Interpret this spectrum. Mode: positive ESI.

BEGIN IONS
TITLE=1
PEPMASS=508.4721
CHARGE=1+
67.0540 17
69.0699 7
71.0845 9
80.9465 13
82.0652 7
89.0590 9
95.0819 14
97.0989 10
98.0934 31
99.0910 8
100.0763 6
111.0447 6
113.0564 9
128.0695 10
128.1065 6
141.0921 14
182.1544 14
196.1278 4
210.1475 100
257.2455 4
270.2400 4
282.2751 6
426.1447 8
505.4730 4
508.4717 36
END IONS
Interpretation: Low-mass fragments fit 111.0447 C6H7O2+, 100.0763 C5H10NO+, 99.0910 C5H11N2+, 89.0590 C4H9O2+, 82.0652 C5H8N+, 71.0845 C5H11+, 69.0699 C5H9+, 67.0540 C5H7+. Eluted at 102.4 min.

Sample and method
Organism or sample type: Homo sapiens
Instrument: 6545 Q-TOF LC/MS
Sample metadata: dose: 10 uL injection; gradient duration: 120 min
Study: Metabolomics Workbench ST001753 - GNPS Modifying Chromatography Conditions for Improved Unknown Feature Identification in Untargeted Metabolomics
